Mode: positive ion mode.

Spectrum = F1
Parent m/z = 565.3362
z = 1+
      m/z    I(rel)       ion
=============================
   89.060       193
  126.092        96 C7H12NO+
  133.086       121
  180.102      1000 C10H14NO2+
  181.106        87
  255.150        81 C16H19N2O+
  299.176       146 C18H23N2O2+
  300.183       162 C18H24N2O2+•
  305.186        78 C17H25N2O3+
  315.170       253 C18H23N2O3+
  422.244       466 C25H32N3O3+ (C7H13NO2 lost)
  423.250       224
  424.258        97
  547.329       113 C32H43N4O4+ (H2O lost)
//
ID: Tentative composition C32H45N4O5+. Confidence 0.77. It comes off at 3.6 min.

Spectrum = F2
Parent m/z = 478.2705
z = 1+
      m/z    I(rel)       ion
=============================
   81.070        58   C6H9+
  108.081        90 C7H10N+
  144.081       542 C10H10N+
  149.096       120 C10H13O+
  150.092        62 C9H12NO+
  168.102       711 C9H14NO2+
  186.092      1000 C12H12NO+
  187.095       129
  189.128        59 C13H17O+
  236.128       183 C13H18NO3+
  275.176        64 C16H23N2O2+
  293.186       344 C16H25N2O3+ (C12H11NO lost)
  294.190        58
  295.144       184 C18H19N2O2+ (C10H17NO2 lost)
//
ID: Ion C28H36N3O4+, likely [M+H]+ of C28H35N3O4; structure open. Confidence 0.70. It comes off at 4.1 min.

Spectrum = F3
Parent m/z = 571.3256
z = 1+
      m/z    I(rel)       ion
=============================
   81.070       203   C6H9+
  107.086       221  C8H11+
  123.117       224  C9H15+
  148.074      1000 C7H11NNaO+
  180.102       716 C10H14NO2+
  202.084       472 C10H13NNaO2+
  277.168       215 C17H22N2Na+
  321.158       812 C18H22N2NaO2+
  322.165       804 C18H23N2NaO2+•
  323.173       918
  402.252       221 C24H33N3NaO+ (C8H11NO3 lost)
  446.243       440 C25H33N3NaO3+ (C7H11NO lost)
  448.256       427 C25H35N3NaO3+ (C7H9NO lost)
  571.326       576 C32H44N4NaO4+ precursor
//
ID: Tentative composition C32H44N4NaO4+. Confidence 0.66. It comes off at 3.7 min.

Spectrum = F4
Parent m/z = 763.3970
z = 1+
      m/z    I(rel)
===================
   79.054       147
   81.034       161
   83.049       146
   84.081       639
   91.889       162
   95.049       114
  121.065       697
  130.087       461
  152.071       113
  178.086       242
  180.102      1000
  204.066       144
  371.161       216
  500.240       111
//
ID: Low-mass fragments fit 152.071 C8H10NO2+, 130.087 C6H12NO2+, 121.065 C8H9O+, 95.049 C6H7O+, 84.081 C5H10N+, 83.049 C5H7O+, 81.034 C5H5O+, 79.054 C6H7+. Possible markers: 84.081 (lysine or pipecolate immonium). Formula: undetermined. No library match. It comes off at 3.4 min.

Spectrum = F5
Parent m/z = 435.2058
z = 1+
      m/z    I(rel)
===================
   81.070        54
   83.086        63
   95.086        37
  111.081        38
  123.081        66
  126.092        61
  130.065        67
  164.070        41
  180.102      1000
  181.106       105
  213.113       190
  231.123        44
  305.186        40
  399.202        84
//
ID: Low-mass fragments fit 130.065 C9H8N+, 126.092 C7H12NO+, 123.081 C8H11O+, 83.086 C6H11+, 81.070 C6H9+. Formula: undetermined. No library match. It comes off at 3.6 min.

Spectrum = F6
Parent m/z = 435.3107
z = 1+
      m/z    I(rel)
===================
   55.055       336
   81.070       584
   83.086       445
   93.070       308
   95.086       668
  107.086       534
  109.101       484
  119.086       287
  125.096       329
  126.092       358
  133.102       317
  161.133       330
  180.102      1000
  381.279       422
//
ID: Mass differences fit 3 H2O to 381.279. Low-mass fragments fit 161.133 C12H17+, 133.102 C10H13+, 126.092 C7H12NO+, 125.096 C8H13O+, 119.086 C9H11+, 109.101 C8H13+, 107.086 C8H11+, 95.086 C7H11+, 93.070 C7H9+, 83.086 C6H11+, 81.070 C6H9+, 55.055 C4H7+. Formula: undetermined. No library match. It comes off at 3.7 min.

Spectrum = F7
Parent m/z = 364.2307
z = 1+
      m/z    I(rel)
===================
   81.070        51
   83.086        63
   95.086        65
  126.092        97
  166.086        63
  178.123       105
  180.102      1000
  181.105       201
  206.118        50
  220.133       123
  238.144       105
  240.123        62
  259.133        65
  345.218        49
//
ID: Low-mass fragments fit 126.092 C7H12NO+, 95.086 C7H11+, 83.086 C6H11+, 81.070 C6H9+. Formula: undetermined. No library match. It comes off at 3.6 min.

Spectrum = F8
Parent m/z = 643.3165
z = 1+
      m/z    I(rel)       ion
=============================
   55.055        66   C4H7+
   83.086        87  C6H11+
  126.092       188 C7H12NO+
  150.092       344 C9H12NO+
  164.071        66 C9H10NO2+
  166.087        57 C9H12NO2+
  168.048        62 C8H10NOS+
  180.102      1000 C10H14NO2+
  181.106        68
  210.059        64 C10H12NO2S+
  210.113       123 C11H16NO3+
  275.175       195 C16H23N2O2+
  303.170       306 C17H23N2O3+
  304.174        61
//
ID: Ion C33H47N4O7S+, likely [M+H]+ of C33H46N4O7S; structure open. Class: Tetrapyrroles and derivatives. Confidence 0.86. It comes off at 3.9 min.

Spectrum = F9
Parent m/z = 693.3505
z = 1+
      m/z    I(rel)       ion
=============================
   55.055       102   C4H7+
   81.034        81  C5H5O+
   83.049        98  C5H7O+
   84.081        77 C5H10N+
   87.044       139 C4H7O2+
   87.081        76 C5H11O+
   89.060       438
  126.092       157 C7H12NO+
  167.086       274 C13H11+
  168.102        77 C9H14NO2+
  180.102      1000 C10H14NO2+
  303.171        88 C17H23N2O3+
  389.171       618 C20H25N2O6+
  390.175       201
//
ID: Tentative composition C35H50N4NaO9+. Another ion of the same compound would help confirm this. Confidence 0.62. It comes off at 3.4 min.

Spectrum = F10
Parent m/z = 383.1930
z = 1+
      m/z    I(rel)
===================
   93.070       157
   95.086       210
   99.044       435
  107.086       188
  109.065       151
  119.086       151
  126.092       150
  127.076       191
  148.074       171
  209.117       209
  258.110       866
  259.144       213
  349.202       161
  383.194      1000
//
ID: Low-mass fragments fit 127.076 C7H11O2+, 126.092 C7H12NO+, 119.086 C9H11+, 109.065 C7H9O+, 107.086 C8H11+, 99.044 C5H7O2+, 95.086 C7H11+, 93.070 C7H9+. Candidate ion formulas, none certain: C17H27N4O6+ (95% of fragment height). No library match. It comes off at 3.6 min.

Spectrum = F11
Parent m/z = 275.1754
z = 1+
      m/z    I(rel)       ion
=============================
  122.097       348 C8H12N+ (C8H11NO2 lost)
  123.100        27
  126.092        17
  136.076        17
  140.071        45 C7H10NO2+ (C9H13N lost)
  150.092      1000 C9H12NO+ (C7H11NO lost)
  151.095       104
  152.107        21
  230.118        12
  247.181        13
  258.113        50
  275.176        26 C16H23N2O2+ precursor
//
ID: Tentative composition C16H23N2O2+. A better scan would help confirm this. Confidence 0.90. It comes off at 3.9 min.

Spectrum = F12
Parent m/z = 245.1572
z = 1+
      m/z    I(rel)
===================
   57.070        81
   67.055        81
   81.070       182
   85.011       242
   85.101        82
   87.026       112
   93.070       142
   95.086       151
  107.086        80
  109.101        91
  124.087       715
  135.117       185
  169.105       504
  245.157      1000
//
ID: Low-mass fragments fit 109.101 C8H13+, 95.086 C7H11+, 85.101 C6H13+, 81.070 C6H9+, 67.055 C5H7+, 57.070 C4H9+. Formula: undetermined. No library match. It comes off at 4.1 min.

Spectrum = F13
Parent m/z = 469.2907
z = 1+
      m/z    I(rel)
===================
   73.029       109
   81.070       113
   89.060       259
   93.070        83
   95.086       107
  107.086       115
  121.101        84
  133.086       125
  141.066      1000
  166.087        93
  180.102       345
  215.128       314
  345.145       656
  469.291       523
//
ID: Low-mass fragments fit 141.066 C6H9N2O2+, 133.086 C6H13O3+, 121.101 C9H13+, 107.086 C8H11+, 95.086 C7H11+, 93.070 C7H9+, 89.060 C4H9O2+, 81.070 C6H9+, 73.029 C3H5O2+. Possible markers: 89.060 (polyethylene glycol unit). Formula: undetermined. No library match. It comes off at 3.5 min.

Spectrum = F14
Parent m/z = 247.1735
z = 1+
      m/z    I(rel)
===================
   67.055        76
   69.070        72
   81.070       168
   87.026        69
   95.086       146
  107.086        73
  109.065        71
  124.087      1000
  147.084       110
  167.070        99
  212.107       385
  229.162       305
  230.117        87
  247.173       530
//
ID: Mass differences fit H2O to 229.162. Low-mass fragments fit 69.070 C5H9+. Formula: undetermined. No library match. It comes off at 4.0 min.

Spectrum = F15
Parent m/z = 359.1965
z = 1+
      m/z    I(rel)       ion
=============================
   95.086        56  C7H11+
   99.044        83 C5H7O2+
  107.086        53  C8H11+
  109.101        61  C8H13+
  123.081        55 C8H11O+
  127.112        49 C8H15O+
  174.092        77 C11H12NO+ (C9H15NO3 lost)
  192.102        80 C11H14NO2+ (C9H13NO2 lost)
  209.154        78 C13H21O2+ (C7H6N2O2 lost)
  220.097        69 C12H14NO3+ (C8H13NO lost)
  234.113      1000 C13H16NO3+ (C7H11NO lost)
  235.116       134
  236.128       162 C13H18NO3+ (C7H9NO lost)
  307.191        61
//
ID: Tentative composition C20H27N2O4+. Another ion of the same compound would help confirm this. Confidence 0.87. It comes off at 3.5 min.

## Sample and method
Source: Homo sapiens
Instrument: Q Exactive
Study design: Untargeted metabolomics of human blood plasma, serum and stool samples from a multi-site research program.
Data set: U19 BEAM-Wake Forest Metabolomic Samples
Keywords: Serum, Plasma, Fecal
Accession: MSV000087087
